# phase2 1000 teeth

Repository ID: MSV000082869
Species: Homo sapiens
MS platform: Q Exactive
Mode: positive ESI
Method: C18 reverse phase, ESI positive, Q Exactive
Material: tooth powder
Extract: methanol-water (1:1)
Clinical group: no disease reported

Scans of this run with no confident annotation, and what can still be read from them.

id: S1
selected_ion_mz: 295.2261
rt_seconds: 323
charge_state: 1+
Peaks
79.054 / 175 = C6H7+; 81.034 / 150 = C5H5O+; 81.070 / 228 = C6H9+; 91.054 / 103 = C7H7+; 93.070 / 296 = C7H9+; 95.049 / 242 = C6H7O+; 95.085 / 140 = C7H11+; 105.070 / 161 = C8H9+;
107.085 / 237 = C8H11+; 109.101 / 100 = C8H13+; 119.085 / 84 = C9H11+; 121.101 / 118 = C9H13+; 125.096 / 109 = C8H13O+; 133.101 / 165 = C10H13+; 135.117 / 119 = C10H15+; 147.117 / 165 = C11H15+;
149.132 / 124 = C11H17+; 151.112 / 380 = C10H15O+; 161.132 / 225 = C12H17+; 163.148 / 81 = C12H19+; 241.195 / 112 = C18H25+ (3 H2O lost); 277.216 / 999 = C18H29O2+ (H2O lost)
//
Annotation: A weak lead: FA 18:3;O, C18H30O3, [M+H]+. (p = 0.55)

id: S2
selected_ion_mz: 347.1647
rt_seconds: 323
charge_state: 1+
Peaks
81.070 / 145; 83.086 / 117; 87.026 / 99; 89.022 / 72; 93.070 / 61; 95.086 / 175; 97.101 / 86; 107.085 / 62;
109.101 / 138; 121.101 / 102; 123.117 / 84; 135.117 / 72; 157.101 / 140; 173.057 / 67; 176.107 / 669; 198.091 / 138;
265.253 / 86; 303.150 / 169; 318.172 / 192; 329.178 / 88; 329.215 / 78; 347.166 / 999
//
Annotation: The ion is C18H28NaO3S+. This ion alone may not settle the call.

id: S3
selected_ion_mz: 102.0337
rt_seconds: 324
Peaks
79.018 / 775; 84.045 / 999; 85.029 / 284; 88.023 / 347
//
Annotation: Formula: undetermined. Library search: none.
